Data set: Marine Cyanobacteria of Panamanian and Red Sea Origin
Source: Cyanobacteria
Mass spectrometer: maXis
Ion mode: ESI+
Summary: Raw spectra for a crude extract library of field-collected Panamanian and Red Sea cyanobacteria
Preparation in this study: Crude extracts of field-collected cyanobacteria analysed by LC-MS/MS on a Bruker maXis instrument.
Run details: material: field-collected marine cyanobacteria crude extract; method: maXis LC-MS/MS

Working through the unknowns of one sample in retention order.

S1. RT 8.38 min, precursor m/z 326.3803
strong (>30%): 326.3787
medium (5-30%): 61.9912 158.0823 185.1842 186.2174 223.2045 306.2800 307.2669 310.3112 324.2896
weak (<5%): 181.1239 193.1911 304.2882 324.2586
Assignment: Best ion formula, uncertain: C22H48N+.

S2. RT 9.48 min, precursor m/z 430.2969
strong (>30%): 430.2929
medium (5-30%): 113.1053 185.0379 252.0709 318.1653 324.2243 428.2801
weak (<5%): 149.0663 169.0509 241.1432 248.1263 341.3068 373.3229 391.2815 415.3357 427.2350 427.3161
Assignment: Best ion formula, uncertain: C24H41NNaO4+. This ion alone may not settle the call.

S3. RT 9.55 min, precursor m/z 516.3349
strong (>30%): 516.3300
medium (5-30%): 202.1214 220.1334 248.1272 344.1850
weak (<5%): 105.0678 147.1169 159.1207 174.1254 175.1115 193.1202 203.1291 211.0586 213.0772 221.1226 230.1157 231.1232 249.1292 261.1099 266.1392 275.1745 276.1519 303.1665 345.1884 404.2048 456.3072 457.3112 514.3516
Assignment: C28H47NNaO6+; most likely C28H47NO6 as [M+Na]+. No structure assigned. A better scan would help confirm this.
Annotated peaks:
m/z 516.3300 precursor
m/z 456.3072 C26H43NNaO4+ (loss of C2H4O2)
m/z 404.2048 C20H31NNaO6+ (loss of C8H16)
m/z 344.1850 C18H27NNaO4+ (loss of C10H20O2)
m/z 231.1232 C11H19O5+
m/z 213.0772 C10H13O5+
m/z 203.1291 C10H19O4+
m/z 174.1254 C10H17NNa+
m/z 147.1169 C11H15+

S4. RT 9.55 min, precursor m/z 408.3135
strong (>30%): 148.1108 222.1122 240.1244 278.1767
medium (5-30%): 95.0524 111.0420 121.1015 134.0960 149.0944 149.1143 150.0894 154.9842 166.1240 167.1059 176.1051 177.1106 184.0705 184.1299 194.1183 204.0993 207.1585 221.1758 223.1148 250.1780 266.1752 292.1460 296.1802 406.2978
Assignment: C24H42NO4+; most likely C24H41NO4 as [M+H]+. No structure assigned.
Annotated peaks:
m/z 278.1767 C16H24NO3+ (loss of C8H18O)
m/z 266.1752 C15H24NO3+ (loss of C9H18O)
m/z 250.1780 C15H24NO2+ (loss of C9H18O2)
m/z 240.1244 C12H18NO4+ (loss of C12H24)
m/z 222.1122 C12H16NO3+ (loss of C12H26O)
m/z 221.1758 C11H25O4+ (loss of C13H17N)
m/z 207.1585 C10H23O4+
m/z 194.1183 C11H16NO2+
m/z 167.1059 C10H15O2+
m/z 166.1240 C10H16NO+
m/z 149.0944 C10H13O+
m/z 148.1108 C10H14N+
m/z 134.0960 C9H12N+
m/z 121.1015 C9H13+

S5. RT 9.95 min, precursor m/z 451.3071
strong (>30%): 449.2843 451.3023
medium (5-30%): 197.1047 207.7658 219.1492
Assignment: Best ion formula, uncertain: C24H44NaO6+.

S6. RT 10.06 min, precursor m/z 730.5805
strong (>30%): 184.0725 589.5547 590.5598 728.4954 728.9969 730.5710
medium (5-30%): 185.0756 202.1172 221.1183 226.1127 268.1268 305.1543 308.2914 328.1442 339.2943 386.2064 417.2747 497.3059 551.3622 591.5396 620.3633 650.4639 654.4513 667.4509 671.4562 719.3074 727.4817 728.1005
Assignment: Best ion formula, uncertain: C41H81NO7P+.

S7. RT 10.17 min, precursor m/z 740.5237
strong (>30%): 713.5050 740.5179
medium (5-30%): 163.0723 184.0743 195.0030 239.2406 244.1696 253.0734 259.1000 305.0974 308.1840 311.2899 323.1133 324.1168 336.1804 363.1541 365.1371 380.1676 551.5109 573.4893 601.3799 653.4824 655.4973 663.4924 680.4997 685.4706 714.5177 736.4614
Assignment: Best ion formula, uncertain: C41H75NO8P+.
Annotated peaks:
m/z 740.5179 precursor
m/z 713.5050 C40H74O8P+ (loss of HCN)
m/z 680.4997 C39H71NO6P+ (loss of C2H4O2)
m/z 663.4924 C36H72O8P+ (loss of C5H3N)
m/z 601.3799 C32H58O8P+ (loss of C9H17N)
m/z 573.4893 C37H65O4+ (loss of C4H10NO4P)
m/z 336.1804 C18H26NO5+
m/z 308.1840 C17H26NO4+
m/z 244.1696 C16H22NO+

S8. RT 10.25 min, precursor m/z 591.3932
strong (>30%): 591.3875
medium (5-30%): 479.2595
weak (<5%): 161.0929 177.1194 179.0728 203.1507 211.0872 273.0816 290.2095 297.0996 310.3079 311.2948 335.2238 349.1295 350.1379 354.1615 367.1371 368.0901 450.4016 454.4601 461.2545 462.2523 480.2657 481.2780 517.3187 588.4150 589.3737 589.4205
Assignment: Best ion formula, uncertain: C34H55O8+.
Chance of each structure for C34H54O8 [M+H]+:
2,3,5-tris(2-ethylhexoxycarbonyl)benzoic acid, CCCCC(CC)COC(=O)c1cc(C(=O)O)c(C(=O)OCC(CC)CCCC)c(C(=O)OCC(CC)CCCC)c1, p=0.05
2,3,4-tris(2-ethylhexoxycarbonyl)benzoic acid, CCCCC(CC)COC(=O)c1ccc(C(=O)O)c(C(=O)OCC(CC)CCCC)c1C(=O)OCC(CC)CCCC, p=0.03
2,4,5-tris(2-ethylhexoxycarbonyl)benzoic acid, CCCCC(CC)COC(=O)c1cc(C(=O)OCC(CC)CCCC)c(C(=O)OCC(CC)CCCC)cc1C(=O)O, p=0.03
none of these, p=0.89
Annotated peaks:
m/z 591.3875 precursor
m/z 517.3187 C30H45O7+ (loss of C4H10O)
m/z 481.2780 C26H41O8+ (loss of C8H14)
m/z 479.2595 C26H39O8+ (loss of C8H16)
m/z 461.2545 C26H37O7+ (loss of C8H18O)
m/z 367.1371 C18H23O8+
m/z 349.1295 C18H21O7+
m/z 335.2238 C20H31O4+
m/z 311.2948 C20H39O2+
m/z 297.0996 C14H17O7+

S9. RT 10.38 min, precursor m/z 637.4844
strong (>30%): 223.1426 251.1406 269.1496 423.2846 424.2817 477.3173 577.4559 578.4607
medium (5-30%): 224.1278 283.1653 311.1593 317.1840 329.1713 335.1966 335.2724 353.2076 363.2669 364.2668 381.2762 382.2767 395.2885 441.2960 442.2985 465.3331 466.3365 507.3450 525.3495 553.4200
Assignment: C36H65N2O7+; most likely C36H64N2O7 as [M+H]+. No structure assigned. This ion alone may not settle the call.
Annotated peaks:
m/z 577.4559 C34H61N2O5+ (loss of C2H4O2)
m/z 525.3495 C28H49N2O7+ (loss of C8H16)
m/z 507.3450 C28H47N2O6+ (loss of C8H18O)
m/z 477.3173 C28H45O6+ (loss of C8H20N2O)
m/z 465.3331 C26H45N2O5+ (loss of C10H20O2)
m/z 441.2960 C23H41N2O6+ (loss of C13H24O)
m/z 423.2846 C23H39N2O5+
m/z 395.2885 C22H39N2O4+
m/z 382.2767 C18H40NO7+
m/z 381.2762 C21H37N2O4+
m/z 364.2668 C18H38NO6+
m/z 363.2669 C21H35N2O3+
m/z 353.2076 C18H29N2O5+
m/z 335.1966 C18H27N2O4+
m/z 317.1840 C18H25N2O3+
m/z 311.1593 C15H23N2O5+
m/z 283.1653 C14H23N2O4+
m/z 269.1496 C13H21N2O4+
m/z 224.1278 C12H18NO3+
m/z 223.1426 C12H19N2O2+

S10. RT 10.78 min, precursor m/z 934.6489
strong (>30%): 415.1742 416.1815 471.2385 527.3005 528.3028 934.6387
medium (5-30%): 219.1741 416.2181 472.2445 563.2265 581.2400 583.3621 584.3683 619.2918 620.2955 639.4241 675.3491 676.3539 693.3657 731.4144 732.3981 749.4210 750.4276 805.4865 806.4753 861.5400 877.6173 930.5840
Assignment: Best ion formula, uncertain: C56H88NO10+. This ion alone may not settle the call.
Annotated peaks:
m/z 934.6387 precursor
m/z 877.6173 C54H85O9+ (loss of C2H3NO)
m/z 806.4753 C47H68NO10+ (loss of C9H20)
m/z 805.4865 C48H69O10+ (loss of C8H19N)
m/z 750.4276 C43H60NO10+ (loss of C13H28)
m/z 749.4210 C44H61O10+ (loss of C12H27N)
m/z 693.3657 C40H53O10+
m/z 639.4241 C39H59O7+
m/z 583.3621 C35H51O7+
m/z 581.2400 C32H37O10+
m/z 527.3005 C31H43O7+
m/z 471.2385 C27H35O7+
m/z 219.1741 C15H23O+

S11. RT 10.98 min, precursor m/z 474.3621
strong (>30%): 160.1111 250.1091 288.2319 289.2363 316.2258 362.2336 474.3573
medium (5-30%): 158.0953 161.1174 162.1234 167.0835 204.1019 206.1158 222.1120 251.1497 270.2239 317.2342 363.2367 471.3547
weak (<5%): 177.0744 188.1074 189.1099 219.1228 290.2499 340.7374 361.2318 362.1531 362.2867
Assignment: Best ion formula, uncertain: C29H48NO4+. Likely class: Piperidines.
Annotated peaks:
m/z 474.3573 precursor
m/z 362.2867 C26H36N+ (loss of C3H12O4)
m/z 362.2336 C21H32NO4+ (loss of C8H16)
m/z 316.2258 C20H30NO2+ (loss of C9H18O2)
m/z 290.2499 C19H32NO+ (loss of C10H16O3)
m/z 288.2319 C19H30NO+ (loss of C10H18O3)
m/z 270.2239 C19H28N+
m/z 250.1091 C13H16NO4+
m/z 222.1120 C12H16NO3+
m/z 206.1158 C12H16NO2+
m/z 204.1019 C12H14NO2+
m/z 160.1111 C11H14N+
m/z 158.0953 C11H12N+

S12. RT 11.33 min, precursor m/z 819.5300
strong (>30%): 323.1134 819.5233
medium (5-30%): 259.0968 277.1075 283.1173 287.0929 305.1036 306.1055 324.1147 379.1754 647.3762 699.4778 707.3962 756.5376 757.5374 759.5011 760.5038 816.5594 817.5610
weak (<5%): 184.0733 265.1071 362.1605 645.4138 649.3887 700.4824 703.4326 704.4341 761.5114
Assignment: C44H76NaO12+; most likely C44H76O12 as [M+Na]+. No structure assigned.
Annotated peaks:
m/z 819.5233 precursor
m/z 759.5011 C42H72NaO10+ (loss of C2H4O2)
m/z 707.3962 C36H60NaO12+ (loss of C8H16)
m/z 703.4326 C38H64NaO10+ (loss of C6H12O2)
m/z 647.3762 C34H56NaO10+ (loss of C10H20O2)
m/z 305.1036 C16H17O6+
m/z 287.0929 C16H15O5+

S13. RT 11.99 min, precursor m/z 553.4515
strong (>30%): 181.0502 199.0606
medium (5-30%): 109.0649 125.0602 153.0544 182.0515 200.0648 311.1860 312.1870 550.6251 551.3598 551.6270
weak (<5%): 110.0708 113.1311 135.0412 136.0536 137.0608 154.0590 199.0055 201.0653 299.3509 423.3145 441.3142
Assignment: C33H61O6+; most likely C33H60O6 as [M+H]+. No structure assigned. A better scan would help confirm this.
Chance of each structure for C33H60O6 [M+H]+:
tris(2-ethylhexyl) cyclohexane-1,2,4-tricarboxylate, CCCCC(CC)COC(=O)C1CCC(C(=O)OCC(CC)CCCC)C(C(=O)OCC(CC)CCCC)C1, p=0.15
tris(2-ethylhexyl) cyclohexane-1,2,3-tricarboxylate, CCCCC(CC)COC(=O)C1CCCC(C(=O)OCC(CC)CCCC)C1C(=O)OCC(CC)CCCC, p=0.11
trioctyl cyclohexane-1,3,5-tricarboxylate, CCCCCCCCOC(=O)C1CC(C(=O)OCCCCCCCC)CC(C(=O)OCCCCCCCC)C1, p=0.05
tris(2-ethylhexyl) cyclohexane-1,3,5-tricarboxylate, CCCCC(CC)COC(=O)C1CC(C(=O)OCC(CC)CCCC)CC(C(=O)OCC(CC)CCCC)C1, p=0.03
tris(6-methylheptyl) cyclohexane-1,3,5-tricarboxylate, CC(C)CCCCCOC(=O)C1CC(C(=O)OCCCCCC(C)C)CC(C(=O)OCCCCCC(C)C)C1, p=0.03
none of these, p=0.63
Annotated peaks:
m/z 311.1860 C17H27O5+
m/z 199.0606 C9H11O5+
m/z 181.0502 C9H9O4+
m/z 153.0544 C8H9O3+
m/z 125.0602 C7H9O2+
m/z 109.0649 C7H9O+

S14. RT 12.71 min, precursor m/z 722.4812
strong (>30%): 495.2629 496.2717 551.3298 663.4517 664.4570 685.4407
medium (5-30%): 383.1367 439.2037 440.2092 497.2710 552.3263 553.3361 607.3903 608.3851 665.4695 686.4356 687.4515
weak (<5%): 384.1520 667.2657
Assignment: Best ion formula, uncertain: C44H69NO5P+.
Annotated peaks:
m/z 687.4515 C44H64O4P+ (loss of H2O + NH3)
m/z 665.4695 C42H66O4P+ (loss of C2H3NO)
m/z 664.4570 C41H63NO4P+ (loss of C3H6O)
m/z 663.4517 C42H64O4P+ (loss of C2H5NO)
m/z 608.3851 C37H55NO4P+ (loss of C7H14O)
m/z 607.3903 C38H56O4P+ (loss of C6H13NO)
m/z 552.3263 C33H47NO4P+ (loss of C11H22O)
m/z 551.3298 C34H48O4P+ (loss of C10H21NO)
m/z 495.2629 C30H40O4P+
m/z 439.2037 C26H32O4P+
m/z 383.1367 C22H24O4P+

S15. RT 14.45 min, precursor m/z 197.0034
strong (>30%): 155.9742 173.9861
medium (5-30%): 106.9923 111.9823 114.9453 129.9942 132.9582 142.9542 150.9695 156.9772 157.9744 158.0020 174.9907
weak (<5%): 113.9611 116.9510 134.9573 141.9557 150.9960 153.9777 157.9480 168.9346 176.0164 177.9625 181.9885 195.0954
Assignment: Reads as inorganic or metal-containing ion.
